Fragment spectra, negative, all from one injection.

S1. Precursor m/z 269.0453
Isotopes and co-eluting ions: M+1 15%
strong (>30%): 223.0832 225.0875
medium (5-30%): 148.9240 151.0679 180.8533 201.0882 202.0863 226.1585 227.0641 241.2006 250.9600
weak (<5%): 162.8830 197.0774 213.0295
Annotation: Tentative composition C15H9O5-. Much of the strong signal is not assigned to this ion. RT 8.1 min. CE 35.

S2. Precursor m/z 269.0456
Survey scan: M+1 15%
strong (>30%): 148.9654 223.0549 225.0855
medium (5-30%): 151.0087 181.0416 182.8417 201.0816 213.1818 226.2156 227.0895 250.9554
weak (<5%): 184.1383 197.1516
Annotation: Tentative composition C15H9O5-. This scan alone may not settle the call. Much of the strong signal is not assigned to this ion. RT 8.2 min. CE 35.

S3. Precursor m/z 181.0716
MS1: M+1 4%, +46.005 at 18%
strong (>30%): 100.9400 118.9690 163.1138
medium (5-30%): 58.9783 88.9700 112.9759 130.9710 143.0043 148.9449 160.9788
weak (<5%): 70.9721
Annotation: Tentative composition C6H13O6-. Much of the strong signal is not assigned to this ion. RT 8.2 min. CE 35.

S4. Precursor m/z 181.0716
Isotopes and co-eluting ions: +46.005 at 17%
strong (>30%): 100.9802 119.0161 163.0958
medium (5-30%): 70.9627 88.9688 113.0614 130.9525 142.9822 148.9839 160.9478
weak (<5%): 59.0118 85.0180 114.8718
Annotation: Tentative composition C6H13O6-. Much of the strong signal is not assigned to this ion. RT 8.3 min. CE 35.

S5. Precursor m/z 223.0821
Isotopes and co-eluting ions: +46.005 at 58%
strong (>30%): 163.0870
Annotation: Tentative composition C8H15O7-. Another ion of the same compound would help confirm this. Much of the strong signal is not assigned to this ion. RT 8.3 min. CE 35.

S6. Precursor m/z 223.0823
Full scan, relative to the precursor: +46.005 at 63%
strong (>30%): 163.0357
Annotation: Tentative composition C8H15O7-. Another ion of the same compound would help confirm this. Much of the strong signal is not assigned to this ion. RT 8.3 min. CE 35.

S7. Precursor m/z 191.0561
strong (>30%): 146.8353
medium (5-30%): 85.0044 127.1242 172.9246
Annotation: Tentative composition C7H11O6-. Much of the strong signal is not assigned to this ion. RT 8.3 min. CE 35.

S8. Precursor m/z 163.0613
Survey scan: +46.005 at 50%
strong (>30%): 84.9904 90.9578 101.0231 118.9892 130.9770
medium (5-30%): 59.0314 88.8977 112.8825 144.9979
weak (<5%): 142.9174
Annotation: Tentative composition C6H11O5-. Much of the strong signal is not assigned to this ion. RT 8.4 min. CE 35.

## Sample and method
Listed for the study as a whole: Petroselinum crispum, blank sample
MS platform: LTQ-FT (Thermo Fisher Scientific)
Sample metadata: cultivar: Paramount; treatment: greenhouse grown, 34S labeled; tissue: shoot; organism: Petroselinum crispum
Dataset: LC-MS analysis of parsley
